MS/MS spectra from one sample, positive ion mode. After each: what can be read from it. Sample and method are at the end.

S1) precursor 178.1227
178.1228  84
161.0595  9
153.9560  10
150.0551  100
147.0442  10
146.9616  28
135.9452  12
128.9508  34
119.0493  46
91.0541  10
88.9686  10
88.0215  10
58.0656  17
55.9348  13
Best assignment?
Likely formula C11H15NO ([M+H]+, ion C11H16NO+). RT 1.3 min.

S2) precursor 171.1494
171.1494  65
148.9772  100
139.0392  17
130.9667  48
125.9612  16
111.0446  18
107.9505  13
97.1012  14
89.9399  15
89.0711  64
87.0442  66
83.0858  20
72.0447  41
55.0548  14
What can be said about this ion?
Likely formula C9H18N2O ([M+H]+, ion C9H19N2O+). Some main peaks are unassigned, so the spectrum may be mixed. RT 1.3 min.

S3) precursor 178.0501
178.0501  40 [C9H8NO3+ precursor]
153.9557  10
150.0552  100 [C8H8NO2+ loss of CO]
147.0441  14
146.9614  23
135.9456  12
128.9507  38
122.0600  9 [C7H8NO+ loss of C2O2]
119.0495  53 [C8H7O+ loss of CHNO2]
118.0864  8
91.0545  16 [C7H7+ loss of C2HNO3]
88.0217  10
58.0656  19
55.9349  12
Which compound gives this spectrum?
Best ion formula, uncertain: C9H8NO3+. RT 1.3 min.

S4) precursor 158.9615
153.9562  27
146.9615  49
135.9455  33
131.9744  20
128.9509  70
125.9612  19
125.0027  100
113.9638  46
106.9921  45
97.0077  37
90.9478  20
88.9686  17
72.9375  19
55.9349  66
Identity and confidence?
Reads as inorganic or metal-containing ion. RT 1.3 min.

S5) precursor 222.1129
222.1130  100 [C12H16NO3+ precursor]
204.1023  6 [C12H14NO2+ loss of H2O]
187.0953  6
186.0902  47 [C12H12NO+ loss of 2 H2O]
185.0823  12
178.1234  11 [C11H16NO+ loss of CO2]
163.0753  12 [C10H11O2+ loss of C2H5NO]
163.0393  8 [C9H7O3+ loss of C3H9N]
119.0493  12 [C8H7O+]
95.0490  7 [C6H7O+]
90.9768  72
64.9283  5
59.0496  7 [C3H7O+]
58.0656  10 [C3H8N+]
Identity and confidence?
The ion is C12H16NO3+. RT 1.3 min.

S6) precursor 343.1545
164.0788  11
163.0756  100 [C10H11O2+]
105.0336  80 [C7H5O+]
Best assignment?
Tentatively Di(propylene glycol) dibenzoate, CC(COCC(C)OC(=O)c1ccccc1)OC(=O)c1ccccc1 (C20H22O5, [M+H]+). Class: Benzene and substituted derivatives. RT 1.3 min.
Structure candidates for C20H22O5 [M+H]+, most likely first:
  0.61 Di(propylene glycol) dibenzoate, CC(COCC(C)OC(=O)c1ccccc1)OC(=O)c1ccccc1
  0.11 2-(2-benzoyloxypropoxy)propyl benzoate, CC(COC(=O)c1ccccc1)OCC(C)OC(=O)c1ccccc1
  0.10 3-(3-benzoyloxypropoxy)propyl benzoate, O=C(OCCCOCCCOC(=O)c1ccccc1)c1ccccc1
  0.09 2-(1-benzoyloxypropan-2-yloxy)propyl benzoate, CC(COC(=O)c1ccccc1)OC(C)COC(=O)c1ccccc1
  0.09 not listed

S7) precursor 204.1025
204.1023  100 [C12H14NO2+ precursor]
186.0502  2
181.9509  2
177.1108  2
176.1071  22 [C11H14NO+ loss of CO]
158.0816  5
149.0245  2
141.0914  5
139.9824  6
128.9504  2
123.0807  2 [C8H11O+ loss of C4H3NO]
83.0494  2 [C5H7O+]
73.0286  2 [C3H5O2+]
59.0497  2 [C3H7O+]
What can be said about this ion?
Best ion formula, uncertain: C12H14NO2+. This scan alone may not settle the call. RT 1.4 min.

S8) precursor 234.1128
234.1128  100 [C13H16NO3+ precursor]
206.1180  7 [C12H16NO2+ loss of CO]
205.1056  7
204.1023  63 [C12H14NO2+ loss of CH2O]
176.1074  15 [C11H14NO+ loss of C2H2O2]
84.9599  5
Annotation?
Likely formula C13H15NO3 ([M+H]+, ion C13H16NO3+). RT 1.4 min.

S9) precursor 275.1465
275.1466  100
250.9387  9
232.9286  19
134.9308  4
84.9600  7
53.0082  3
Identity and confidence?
The ion is C11H24NaO6+. This ion alone may not settle the call. RT 1.4 min.

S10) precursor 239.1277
222.1128  88
208.0972  7
180.1019  15
172.0967  30
164.0790  6
163.0989  8
163.0756  96 [C10H11O2+ loss of C3H8O2]
149.0603  7 [C9H9O2+ loss of C4H10O2]
106.0371  7
105.0336  100 [C7H5O+]
89.0599  22 [C4H9O2+]
87.0443  20 [C4H7O2+]
84.9598  8
59.0496  53 [C3H7O+]
Which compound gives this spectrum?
Likely formula C13H18O4 ([M+H]+, ion C13H19O4+). Class: Benzene and substituted derivatives. RT 1.4 min.

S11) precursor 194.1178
194.1178  100 [C11H16NO2+ precursor]
138.0665  2
136.0475  5
135.0442  47 [C8H7O2+ loss of C3H9N]
107.0492  2 [C7H7O+ loss of C4H9NO]
59.0497  3 [C3H7O+]
58.0657  16 [C3H8N+]
Which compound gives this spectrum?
[M]+ of C11H16NO2; a weak lead is (4-carboxyphenyl)methyl-trimethylazanium, C[N+](C)(C)Cc1ccc(C(=O)O)cc1 or something close to it. RT 1.4 min.
Structure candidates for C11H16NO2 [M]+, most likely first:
  0.40 (4-carboxyphenyl)methyl-trimethylazanium, C[N+](C)(C)Cc1ccc(C(=O)O)cc1
  0.06 (3-carboxyphenyl)methyl-trimethylazanium, C[N+](C)(C)Cc1cccc(C(=O)O)c1
  0.54 not listed

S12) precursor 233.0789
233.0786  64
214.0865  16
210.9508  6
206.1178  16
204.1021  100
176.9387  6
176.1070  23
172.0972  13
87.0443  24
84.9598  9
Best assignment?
Best ion formula, uncertain: C11H14NaO4+. This scan alone may not settle the call. Some main peaks are unassigned, so the spectrum may be mixed. RT 1.4 min.

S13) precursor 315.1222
150.0634  10
149.0599  100 [C9H9O2+]
105.0336  17 [C7H5O+ benzoyl]
Annotation?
[M+H]+ of C18H18O5, probably Diethylene glycol dibenzoate, O=C(OCCOCCOC(=O)c1ccccc1)c1ccccc1. RT 1.4 min.
Structure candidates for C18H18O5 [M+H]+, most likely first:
  0.84 Diethylene glycol dibenzoate, O=C(OCCOCCOC(=O)c1ccccc1)c1ccccc1
  0.16 not listed

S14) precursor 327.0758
248.1216  8
247.1190  100 [C12H15N4O2+ loss of SO3]
149.0714  16 [C8H9N2O+]
134.0475  17
Which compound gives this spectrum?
Best ion formula, uncertain: C12H15N4O5S+. RT 1.4 min.

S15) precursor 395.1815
351.1249  11
350.1234  79 [C15H21NNaO7+ loss of C2H7N]
336.1070  10 [C14H19NNaO7+ loss of C3H9N]
332.1123  11
321.2197  7
319.1015  11
318.0971  100
313.3610  6
306.1346  9 [C16H20NO5+ loss of CH8NNaO2]
274.1081  30 [C15H16NO4+]
256.0961  31 [C15H14NO3+]
228.0669  13
209.0248  6
59.0494  6 [C3H7O+]
Identity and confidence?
Best ion formula, uncertain: C17H28N2NaO7+. This ion alone may not settle the call. RT 1.5 min.

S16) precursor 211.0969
150.0635  10
149.0601  100 [C9H9O2+ loss of C2H6O2]
106.0371  5
105.0337  54 [C7H5O+]
80.9480  5
What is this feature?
[M+H]+ of C11H14O4; a weak lead is 2-(2-Hydroxyethoxy)ethyl benzoate, O=C(OCCOCCO)c1ccccc1 or something close to it. Class: Benzene and substituted derivatives. RT 1.5 min.
Structure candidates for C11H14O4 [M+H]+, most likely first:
  0.44 2-(2-Hydroxyethoxy)ethyl benzoate, O=C(OCCOCCO)c1ccccc1
  0.56 not listed

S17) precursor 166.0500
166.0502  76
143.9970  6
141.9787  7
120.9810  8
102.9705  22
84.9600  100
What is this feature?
Likely calcium adduct ion: CaC2H12N3O3+. RT 1.5 min.

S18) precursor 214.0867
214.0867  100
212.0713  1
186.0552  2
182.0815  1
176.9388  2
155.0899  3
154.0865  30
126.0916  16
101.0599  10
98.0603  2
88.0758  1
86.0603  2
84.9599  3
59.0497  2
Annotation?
Best ion formula, uncertain: C13H12NO2+. RT 1.5 min.

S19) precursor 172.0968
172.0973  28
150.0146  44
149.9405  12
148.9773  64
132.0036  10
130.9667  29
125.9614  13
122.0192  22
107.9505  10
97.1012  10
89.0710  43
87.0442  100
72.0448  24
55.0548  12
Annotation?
Best ion formula, uncertain: C8H14NO3+. Some main peaks are unassigned, so the spectrum may be mixed. RT 1.5 min.

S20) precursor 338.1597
338.1605  23 [C17H24NO6+ precursor]
295.1733  4
294.1699  22 [C16H24NO4+ loss of CO2]
263.1476  18
262.1439  100 [C15H20NO3+ loss of C2H4O3]
248.1282  6 [C14H18NO3+ loss of C3H6O3]
234.1127  7 [C13H16NO3+]
217.1054  5
216.1024  22 [C13H14NO2+]
190.1222  5 [C12H16NO+]
189.1149  7
188.1071  8 [C12H14NO+]
101.0600  4 [C5H9O2+]
Identity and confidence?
Best ion formula, uncertain: C17H24NO6+. RT 1.5 min.

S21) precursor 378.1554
378.1545  10 [C19H24NO7+ precursor]
302.1387  13 [C17H20NO4+ loss of C2H4O3]
288.1239  12 [C16H18NO4+ loss of C3H6O3]
260.0917  5 [C14H14NO4+]
229.1055  16
228.1025  100 [C14H14NO2+]
189.1148  8
188.1073  22 [C12H14NO+]
What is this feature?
Best ion formula, uncertain: C19H24NO7+. This ion alone may not settle the call. RT 1.6 min.

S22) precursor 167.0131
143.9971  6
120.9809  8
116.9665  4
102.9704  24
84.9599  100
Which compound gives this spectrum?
Likely calcium adduct ion: CaC5H7N2O2+. RT 1.6 min.

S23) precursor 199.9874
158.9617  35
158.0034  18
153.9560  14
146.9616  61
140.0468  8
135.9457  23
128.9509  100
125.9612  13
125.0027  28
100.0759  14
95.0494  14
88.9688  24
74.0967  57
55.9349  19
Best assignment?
Reads as inorganic or metal-containing ion. RT 1.6 min.

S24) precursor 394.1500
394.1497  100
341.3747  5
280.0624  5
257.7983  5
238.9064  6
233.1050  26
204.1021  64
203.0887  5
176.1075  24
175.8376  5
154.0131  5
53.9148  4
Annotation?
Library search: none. Formula candidates: C19H24NO8+ (score 0.56, explains 62%). If C19H24NO8+: main product ions: 280.0624 C16H10NO4+, 204.1021 C12H14NO2+, 176.1075 C11H14NO+, 154.0131 C6H4NO4+. RT 1.6 min.

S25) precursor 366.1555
207.1214  14
206.1181  100 [C12H16NO2+]
199.0602  6 [C9H11O5+]
191.0941  13
127.0756  4 [C7H11O2+]
90.9768  13
87.0442  4 [C4H7O2+]
83.0496  4 [C5H7O+]
Identity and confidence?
Best ion formula, uncertain: C18H24NO7+. RT 1.6 min.

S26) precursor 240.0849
240.0849  20 [C9H15NNaO5+ precursor]
194.9435  7
172.0971  81 [C8H14NO3+ loss of CHNaO2]
164.0787  7
163.0756  87
158.0813  25 [C7H12NO3+ loss of C2H3NaO2]
109.0652  6 [C7H9O+]
107.0852  5 [C8H11+]
106.0372  7
105.0338  100 [C7H5O+]
99.0444  6 [C5H7O2+]
89.0597  9 [C4H9O2+]
87.0442  58 [C4H7O2+]
59.0497  55 [C3H7O+]
What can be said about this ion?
Likely formula C9H15NO5 ([M+Na]+, ion C9H15NNaO5+). This ion alone may not settle the call. RT 1.6 min.

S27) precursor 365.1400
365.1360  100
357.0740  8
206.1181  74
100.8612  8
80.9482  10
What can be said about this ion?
Best ion formula, uncertain: C20H22NaO5+. This ion alone may not settle the call. RT 1.7 min.

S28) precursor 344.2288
328.2052  5
327.2014  26 [C14H31O8+ loss of NH3]
177.1127  18 [C8H17O4+]
164.0787  6
163.0756  44 [C10H11O2+]
134.0892  5
133.0862  67 [C6H13O3+]
105.0337  37 [C7H5O+]
90.0631  5
89.0599  100 [C4H9O2+]
87.0443  4 [C4H7O2+]
Annotation?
[M+NH4]+ of C14H30O8, probably heptaethylene glycol, OCCOCCOCCOCCOCCOCCOCCO. Class: Organooxygen compounds. RT 1.7 min.
Structure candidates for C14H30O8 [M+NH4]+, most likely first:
  0.88 heptaethylene glycol, OCCOCCOCCOCCOCCOCCOCCO
  0.12 not listed

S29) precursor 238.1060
238.1058  100 [C10H17NNaO4+ precursor]
213.9227  2
178.0864  5 [C10H12NO2+ loss of H5NaO2]
163.0756  35 [C10H11O2+ loss of H6NNaO2]
105.0337  35 [C7H5O+]
89.0600  5 [C4H9O2+]
59.0497  21 [C3H7O+]
Which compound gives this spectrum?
Likely formula C10H17NO4 ([M+Na]+, ion C10H17NNaO4+). This ion alone may not settle the call. RT 1.7 min.

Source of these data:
Organism or sample type: Homo sapiens
Acquired on: Q Exactive
Run type: standard
Method: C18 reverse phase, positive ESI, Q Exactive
Extract: ethanol-water (9:1)
Keywords: SEED, untargeted metabolomics, fecal
Repository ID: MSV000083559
